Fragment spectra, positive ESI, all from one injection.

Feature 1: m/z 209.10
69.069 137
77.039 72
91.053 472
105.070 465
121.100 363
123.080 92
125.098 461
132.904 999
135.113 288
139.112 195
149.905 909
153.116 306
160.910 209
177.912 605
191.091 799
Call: Likely inorganic or metal-containing ion. A better scan would help confirm this. Confidence 0.78. Retention 17.2 min.

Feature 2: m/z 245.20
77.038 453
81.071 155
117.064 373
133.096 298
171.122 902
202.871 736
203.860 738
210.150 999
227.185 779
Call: Likely inorganic or metal-containing ion. A better scan would help confirm this. Confidence 0.78. Retention 17.2 min.

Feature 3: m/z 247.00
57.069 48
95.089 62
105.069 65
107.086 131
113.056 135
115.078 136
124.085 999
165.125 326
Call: Likely inorganic or metal-containing ion. A better scan would help confirm this. Confidence 0.78. Retention 17.2 min.

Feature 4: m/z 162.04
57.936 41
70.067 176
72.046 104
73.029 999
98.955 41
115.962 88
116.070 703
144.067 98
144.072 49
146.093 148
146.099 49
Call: No confident match or formula. Retention 17.2 min.

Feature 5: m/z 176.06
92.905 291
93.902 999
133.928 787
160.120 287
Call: Likely inorganic or metal-containing ion. A better scan would help confirm this. Confidence 0.78. Retention 17.2 min.

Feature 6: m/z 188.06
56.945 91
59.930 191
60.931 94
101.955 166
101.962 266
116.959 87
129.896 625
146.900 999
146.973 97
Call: Likely inorganic or metal-containing ion. Confidence 0.80. Retention 17.2 min.

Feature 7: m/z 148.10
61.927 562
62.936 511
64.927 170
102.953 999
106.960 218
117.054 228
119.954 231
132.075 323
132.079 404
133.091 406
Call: Likely inorganic or metal-containing ion. A better scan would help confirm this. Confidence 0.78. Retention 17.2 min.

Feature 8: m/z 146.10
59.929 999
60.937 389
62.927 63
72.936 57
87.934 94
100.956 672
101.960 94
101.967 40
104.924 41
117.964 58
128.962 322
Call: Likely inorganic or metal-containing ion. Confidence 0.80. Retention 17.2 min.

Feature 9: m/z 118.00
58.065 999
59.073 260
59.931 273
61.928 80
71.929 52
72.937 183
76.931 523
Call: Likely inorganic or metal-containing ion. A better scan would help confirm this. Confidence 0.78. Retention 17.2 min.

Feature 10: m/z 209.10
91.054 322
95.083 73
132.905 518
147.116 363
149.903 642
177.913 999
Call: Likely inorganic or metal-containing ion. Confidence 0.80. Retention 17.2 min.

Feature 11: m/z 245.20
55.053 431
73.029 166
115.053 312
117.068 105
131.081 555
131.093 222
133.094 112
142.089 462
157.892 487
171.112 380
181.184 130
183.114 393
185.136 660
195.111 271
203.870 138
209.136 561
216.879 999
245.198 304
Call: Likely inorganic or metal-containing ion. A better scan would help confirm this. Confidence 0.78. The spectrum may be mixed. Retention 17.2 min.

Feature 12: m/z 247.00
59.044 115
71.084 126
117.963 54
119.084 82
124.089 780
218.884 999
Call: Likely inorganic or metal-containing ion. A better scan would help confirm this. Confidence 0.78. Retention 17.2 min.

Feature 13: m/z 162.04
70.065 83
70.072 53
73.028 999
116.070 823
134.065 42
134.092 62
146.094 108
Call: Not annotated. Retention 17.2 min.

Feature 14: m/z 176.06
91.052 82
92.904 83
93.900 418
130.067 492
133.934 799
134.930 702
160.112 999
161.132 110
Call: Likely inorganic or metal-containing ion. A better scan would help confirm this. Confidence 0.78. Retention 17.2 min.

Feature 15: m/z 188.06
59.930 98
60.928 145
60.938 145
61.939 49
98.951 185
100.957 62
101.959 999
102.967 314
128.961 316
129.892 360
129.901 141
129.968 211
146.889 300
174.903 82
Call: Likely inorganic or metal-containing ion. Confidence 0.80. Retention 17.2 min.

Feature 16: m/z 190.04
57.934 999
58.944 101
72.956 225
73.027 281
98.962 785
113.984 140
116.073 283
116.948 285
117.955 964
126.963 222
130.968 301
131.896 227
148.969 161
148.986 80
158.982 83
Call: Likely inorganic or metal-containing ion. A better scan would help confirm this. Confidence 0.78. Retention 17.2 min.

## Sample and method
Sample origin: Mus musculus
MS platform: ABI Sciex 5600 TripleTOF
Preparation in this study: Serum extracted with 4 volumes cold methanol with deuterated internal standards, dried, redissolved in 10% acetonitrile; reversed-phase UPLC BEH C18, ABI Sciex 5600 TripleTOF.
Treatment: untreated control
Material: serum
Genotype: wild type
Run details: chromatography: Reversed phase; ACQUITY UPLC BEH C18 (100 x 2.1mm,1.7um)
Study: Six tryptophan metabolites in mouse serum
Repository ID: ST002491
